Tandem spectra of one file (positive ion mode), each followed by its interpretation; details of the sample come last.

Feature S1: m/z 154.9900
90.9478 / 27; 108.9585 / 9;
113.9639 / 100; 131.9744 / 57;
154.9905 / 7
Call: Reads as iron adduct ion (FeC4H7N2O+). RT = 571 s

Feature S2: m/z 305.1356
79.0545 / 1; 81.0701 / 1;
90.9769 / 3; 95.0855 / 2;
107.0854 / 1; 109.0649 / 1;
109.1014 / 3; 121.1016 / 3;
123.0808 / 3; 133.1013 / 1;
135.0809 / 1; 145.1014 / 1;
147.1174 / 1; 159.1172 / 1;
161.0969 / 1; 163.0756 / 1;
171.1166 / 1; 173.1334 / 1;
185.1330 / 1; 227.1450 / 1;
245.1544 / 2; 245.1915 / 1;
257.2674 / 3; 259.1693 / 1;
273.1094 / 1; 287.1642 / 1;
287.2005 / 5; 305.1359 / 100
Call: The ion is C15H22NaO5+. Another ion of the same compound would help confirm this. RT = 571 s.
Annotated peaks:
305.1359: C15H22NaO5+ (precursor)
273.1094: C14H18NaO4+ loss of CH4O
185.1330: C14H17+
173.1334: C13H17+
171.1166: C13H15+
163.0756: C10H11O2+
161.0969: C11H13O+
159.1172: C12H15+
147.1174: C11H15+
145.1014: C11H13+
135.0809: C9H11O+
133.1013: C10H13+
123.0808: C8H11O+
121.1016: C9H13+
109.1014: C8H13+
109.0649: C7H9O+
107.0854: C8H11+
95.0855: C7H11+
81.0701: C6H9+
79.0545: C6H7+

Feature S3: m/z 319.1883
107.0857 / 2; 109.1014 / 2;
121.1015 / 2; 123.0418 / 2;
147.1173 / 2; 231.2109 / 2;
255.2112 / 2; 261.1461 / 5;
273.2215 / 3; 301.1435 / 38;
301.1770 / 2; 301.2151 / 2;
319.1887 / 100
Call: Ion C17H28NaO4+, likely [M+Na]+ of C17H28O4; structure open. RT = 573 s

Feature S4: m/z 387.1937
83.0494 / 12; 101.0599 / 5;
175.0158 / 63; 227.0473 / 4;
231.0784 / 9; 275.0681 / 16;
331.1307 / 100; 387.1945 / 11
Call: Precursor loses C4H8 to 331.1307. Formula candidates: C19H32O6P+ (100% of fragment height). Assuming C19H32O6P+: peaks explained: 331.1307 C15H24O6P+, 275.0681 C11H16O6P+, 231.0784 C10H16O4P+, 227.0473 C10H12O4P+, 175.0158 C6H8O4P+, 101.0599 C5H9O2+, 83.0494 C5H7O+. RT = 574 s

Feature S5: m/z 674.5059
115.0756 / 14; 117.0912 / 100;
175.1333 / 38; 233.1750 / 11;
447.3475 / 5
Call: Likely PPG (11), CC(O)COC(C)COC(C)COC(C)COC(C)COC(C)COC(C)COC(C)COC(C)COC(C)COC(C)CO (C33H68O12, [M+NH4]+). RT = 574 s.
Annotated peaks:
233.1750: C12H25O4+
175.1333: C9H19O3+
117.0912: C6H13O2+
115.0756: C6H11O2+
Ranked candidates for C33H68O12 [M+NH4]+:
PPG (11), CC(O)COC(C)COC(C)COC(C)COC(C)COC(C)COC(C)COC(C)COC(C)COC(C)COC(C)CO: 0.71
other: 0.29

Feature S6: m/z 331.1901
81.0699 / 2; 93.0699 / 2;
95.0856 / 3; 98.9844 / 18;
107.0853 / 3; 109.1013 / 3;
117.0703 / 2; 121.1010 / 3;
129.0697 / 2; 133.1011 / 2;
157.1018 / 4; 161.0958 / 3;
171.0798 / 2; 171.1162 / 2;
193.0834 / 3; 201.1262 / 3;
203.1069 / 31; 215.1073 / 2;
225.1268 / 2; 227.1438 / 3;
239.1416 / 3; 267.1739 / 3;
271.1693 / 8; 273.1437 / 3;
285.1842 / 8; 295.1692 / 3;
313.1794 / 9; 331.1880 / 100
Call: Precursor loses H2O to 313.1794, CH2O2 to 285.1842, C2H4O2 to 271.1693. Low-mass fragments fit 157.1018 C12H13+, 133.1011 C10H13+, 129.0697 C10H9+, 121.1010 C9H13+, 117.0703 C9H9+, 109.1013 C8H13+, 107.0853 C8H11+, 95.0856 C7H11+, 93.0699 C7H9+, 81.0699 C6H9+. RT = 574 s

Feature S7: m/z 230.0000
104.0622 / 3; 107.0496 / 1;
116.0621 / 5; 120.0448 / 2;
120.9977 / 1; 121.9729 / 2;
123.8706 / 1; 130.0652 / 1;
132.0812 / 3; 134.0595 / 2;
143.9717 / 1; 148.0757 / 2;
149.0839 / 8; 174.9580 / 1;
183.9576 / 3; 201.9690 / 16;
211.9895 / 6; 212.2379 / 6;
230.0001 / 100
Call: Precursor loses H2O to 211.9895, C2H4 to 201.9690, C2H6O to 183.9576. RT = 575 s

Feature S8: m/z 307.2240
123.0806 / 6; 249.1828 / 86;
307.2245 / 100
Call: Ion C17H32NaO3+, likely [M+Na]+ of C17H32O3; structure open. RT = 575 s.
Annotated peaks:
307.2245: C17H32NaO3+ (precursor)
249.1828: C14H26NaO2+ loss of C3H6O
123.0806: C8H11O+

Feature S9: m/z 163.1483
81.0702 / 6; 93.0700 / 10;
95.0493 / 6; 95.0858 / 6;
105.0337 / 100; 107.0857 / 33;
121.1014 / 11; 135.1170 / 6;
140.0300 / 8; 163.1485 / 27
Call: Tentative composition C12H19+. RT = 577 s

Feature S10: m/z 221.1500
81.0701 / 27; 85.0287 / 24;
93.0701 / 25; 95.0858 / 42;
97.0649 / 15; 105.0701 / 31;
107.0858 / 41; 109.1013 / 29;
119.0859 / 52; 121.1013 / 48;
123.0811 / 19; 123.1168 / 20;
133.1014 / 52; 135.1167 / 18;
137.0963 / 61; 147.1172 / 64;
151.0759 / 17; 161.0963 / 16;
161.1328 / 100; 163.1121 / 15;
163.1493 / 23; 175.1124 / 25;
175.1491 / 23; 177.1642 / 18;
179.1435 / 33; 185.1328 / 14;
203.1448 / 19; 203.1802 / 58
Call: Low-mass fragments fit 123.1168 C9H15+, 109.1013 C8H13+, 97.0649 C6H9O+, 95.0858 C7H11+, 85.0287 C4H5O2+, 81.0701 C6H9+. RT = 577 s

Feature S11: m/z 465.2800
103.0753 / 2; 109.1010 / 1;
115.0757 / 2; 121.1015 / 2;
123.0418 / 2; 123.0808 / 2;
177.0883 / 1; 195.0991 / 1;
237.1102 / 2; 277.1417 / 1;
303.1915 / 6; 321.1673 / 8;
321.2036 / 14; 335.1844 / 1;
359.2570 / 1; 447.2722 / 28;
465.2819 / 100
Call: Low-mass fragments fit 123.0808 C8H11O+, 121.1015 C9H13+, 115.0757 C6H11O2+, 103.0753 C5H11O2+. RT = 579 s

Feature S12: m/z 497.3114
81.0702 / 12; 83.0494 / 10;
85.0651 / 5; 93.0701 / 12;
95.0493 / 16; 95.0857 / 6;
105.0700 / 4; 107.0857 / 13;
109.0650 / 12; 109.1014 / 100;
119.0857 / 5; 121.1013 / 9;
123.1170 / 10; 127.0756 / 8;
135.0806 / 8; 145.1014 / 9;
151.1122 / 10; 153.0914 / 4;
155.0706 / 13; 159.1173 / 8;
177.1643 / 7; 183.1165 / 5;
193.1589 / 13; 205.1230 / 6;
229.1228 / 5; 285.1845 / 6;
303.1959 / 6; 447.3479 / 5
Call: Ion C27H45O8+, likely [M+H]+ of C27H44O8; structure open. RT = 579 s.
Annotated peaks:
303.1959: C19H27O3+
229.1228: C15H17O2+
205.1230: C13H17O2+
193.1589: C13H21O+
183.1165: C14H15+
177.1643: C13H21+
159.1173: C12H15+
155.0706: C8H11O3+
153.0914: C9H13O2+
151.1122: C10H15O+
145.1014: C11H13+
135.0806: C9H11O+
127.0756: C7H11O2+
123.1170: C9H15+
121.1013: C9H13+
119.0857: C9H11+
109.1014: C8H13+
109.0650: C7H9O+
107.0857: C8H11+
105.0700: C8H9+
95.0857: C7H11+
95.0493: C6H7O+
93.0701: C7H9+
85.0651: C5H9O+
83.0494: C5H7O+
81.0702: C6H9+

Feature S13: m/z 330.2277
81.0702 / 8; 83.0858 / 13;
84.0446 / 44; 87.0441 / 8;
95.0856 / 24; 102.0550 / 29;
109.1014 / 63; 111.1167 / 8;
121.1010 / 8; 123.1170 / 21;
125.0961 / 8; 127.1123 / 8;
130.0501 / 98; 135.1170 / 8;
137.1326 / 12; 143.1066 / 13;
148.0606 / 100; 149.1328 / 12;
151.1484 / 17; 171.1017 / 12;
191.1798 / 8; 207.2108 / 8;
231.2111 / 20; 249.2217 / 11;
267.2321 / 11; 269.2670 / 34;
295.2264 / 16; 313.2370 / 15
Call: [M+H]+ of C17H31NO5; probably glutamate dodecanoic acid, CCCCCCCCCCCC(=O)NC(CCC(=O)O)C(=O)O or a near isomer. This scan alone may not settle the call. RT = 580 s.
Annotated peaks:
207.2108: C15H27+
191.1798: C14H23+
171.1017: C9H15O3+
151.1484: C11H19+
149.1328: C11H17+
148.0606: C5H10NO4+
143.1066: C8H15O2+
137.1326: C10H17+
135.1170: C10H15+
130.0501: C5H8NO3+
127.1123: C8H15O+
125.0961: C8H13O+
123.1170: C9H15+
121.1010: C9H13+
111.1167: C8H15+
109.1014: C8H13+
102.0550: C4H8NO2+
95.0856: C7H11+
87.0441: C4H7O2+
84.0446: C4H6NO+
83.0858: C6H11+
81.0702: C6H9+
Ranked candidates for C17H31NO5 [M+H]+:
glutamate dodecanoic acid, CCCCCCCCCCCC(=O)NC(CCC(=O)O)C(=O)O: 0.82
other: 0.18

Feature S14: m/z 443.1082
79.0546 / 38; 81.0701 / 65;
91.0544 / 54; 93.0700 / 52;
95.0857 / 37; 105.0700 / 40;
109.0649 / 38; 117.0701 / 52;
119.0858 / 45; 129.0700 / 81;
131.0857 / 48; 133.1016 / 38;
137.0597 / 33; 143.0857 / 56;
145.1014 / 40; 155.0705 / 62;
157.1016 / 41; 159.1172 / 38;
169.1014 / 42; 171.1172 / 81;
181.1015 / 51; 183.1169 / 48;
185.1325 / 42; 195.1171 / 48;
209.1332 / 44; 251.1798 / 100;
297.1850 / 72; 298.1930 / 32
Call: Low-mass fragments fit 171.1172 C13H15+, 169.1014 C13H13+, 159.1172 C12H15+, 157.1016 C12H13+, 155.0705 C8H11O3+, 145.1014 C11H13+, 143.0857 C11H11+, 133.1016 C10H13+, 131.0857 C10H11+, 129.0700 C10H9+, 119.0858 C9H11+, 117.0701 C9H9+, 109.0649 C7H9O+, 105.0700 C8H9+, 95.0857 C7H11+, 93.0700 C7H9+, 91.0544 C7H7+, 81.0701 C6H9+, 79.0546 C6H7+. Commonly read as 91.0544 (benzyl or tropylium), though other structures fit. Formula candidates: C21H24BrN4O2+ (95% of fragment height); C24H24ClO4S+ (94% of fragment height). RT = 584 s

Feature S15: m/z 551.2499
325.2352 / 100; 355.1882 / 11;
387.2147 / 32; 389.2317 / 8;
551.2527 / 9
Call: Probably SQMG 14:0, C23H44O11S, as [M+Na]+. RT = 584 s.
Annotated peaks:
551.2527: C23H44NaO11S+ (precursor)
325.2352: C17H34NaO4+

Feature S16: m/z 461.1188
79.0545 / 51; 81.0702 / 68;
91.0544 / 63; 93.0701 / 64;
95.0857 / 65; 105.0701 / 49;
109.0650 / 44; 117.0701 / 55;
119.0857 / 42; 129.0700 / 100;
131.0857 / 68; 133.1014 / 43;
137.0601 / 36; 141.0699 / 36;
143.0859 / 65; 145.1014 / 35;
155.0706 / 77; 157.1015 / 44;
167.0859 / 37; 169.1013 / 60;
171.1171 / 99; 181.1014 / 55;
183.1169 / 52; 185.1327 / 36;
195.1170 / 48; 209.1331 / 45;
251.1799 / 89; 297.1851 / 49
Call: Low-mass fragments fit 171.1171 C13H15+, 169.1013 C13H13+, 157.1015 C12H13+, 155.0706 C8H11O3+, 145.1014 C11H13+, 143.0859 C11H11+, 141.0699 C11H9+, 137.0601 C8H9O2+, 133.1014 C10H13+, 131.0857 C10H11+, 129.0700 C10H9+, 119.0857 C9H11+, 117.0701 C9H9+, 109.0650 C7H9O+, 105.0701 C8H9+, 95.0857 C7H11+, 93.0701 C7H9+, 91.0544 C7H7+, 81.0702 C6H9+, 79.0545 C6H7+. Commonly read as 91.0544 (benzyl or tropylium), though other structures fit. RT = 585 s

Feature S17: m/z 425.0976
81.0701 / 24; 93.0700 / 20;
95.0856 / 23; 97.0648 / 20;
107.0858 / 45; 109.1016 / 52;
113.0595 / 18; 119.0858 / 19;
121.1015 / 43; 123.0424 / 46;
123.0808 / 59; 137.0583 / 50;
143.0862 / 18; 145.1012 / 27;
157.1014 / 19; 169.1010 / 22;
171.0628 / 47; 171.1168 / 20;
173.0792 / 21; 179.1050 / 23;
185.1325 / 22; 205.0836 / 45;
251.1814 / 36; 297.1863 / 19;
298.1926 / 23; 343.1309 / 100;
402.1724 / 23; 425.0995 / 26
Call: Low-mass fragments fit 171.1168 C13H15+, 169.1010 C13H13+, 157.1014 C12H13+, 145.1012 C11H13+, 143.0862 C11H11+, 123.0808 C8H11O+, 121.1015 C9H13+, 119.0858 C9H11+, 113.0595 C6H9O2+, 109.1016 C8H13+, 107.0858 C8H11+, 97.0648 C6H9O+, 95.0856 C7H11+, 93.0700 C7H9+, 81.0701 C6H9+. RT = 586 s

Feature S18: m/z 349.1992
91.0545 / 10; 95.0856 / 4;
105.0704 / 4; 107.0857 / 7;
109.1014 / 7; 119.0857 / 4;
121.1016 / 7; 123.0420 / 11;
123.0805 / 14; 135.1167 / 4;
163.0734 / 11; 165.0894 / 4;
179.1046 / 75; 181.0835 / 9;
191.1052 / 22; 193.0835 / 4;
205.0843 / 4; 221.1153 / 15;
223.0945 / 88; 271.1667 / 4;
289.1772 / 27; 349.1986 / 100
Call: Tentative composition C18H30NaO5+. This scan alone may not settle the call. RT = 586 s.
Annotated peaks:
349.1986: C18H30NaO5+ (precursor)
289.1772: C16H26NaO3+ loss of C2H4O2
271.1667: C16H24NaO2+ loss of C2H6O3
223.0945: C10H16NaO4+
221.1153: C11H18NaO3+
205.0843: C10H14NaO3+
193.0835: C9H14NaO3+
191.1052: C10H16NaO2+
181.0835: C8H14NaO3+
179.1046: C9H16NaO2+
165.0894: C8H14NaO2+
163.0734: C8H12NaO2+
135.1167: C10H15+
123.0805: C8H11O+
123.0420: C5H8NaO2+
121.1016: C9H13+
119.0857: C9H11+
109.1014: C8H13+
107.0857: C8H11+
105.0704: C8H9+
95.0856: C7H11+
91.0545: C7H7+

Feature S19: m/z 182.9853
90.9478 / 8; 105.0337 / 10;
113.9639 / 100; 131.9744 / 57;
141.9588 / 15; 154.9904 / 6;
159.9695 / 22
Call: Likely inorganic or metal-containing ion. RT = 589 s

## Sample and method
Source: Pseudo-nitzschia multiseries
MS platform: Q-Exactive
Run details: extract: filtered (DOM); material: culture dissolved organic matter
Data set: Pseudonitzschia Metabolomes
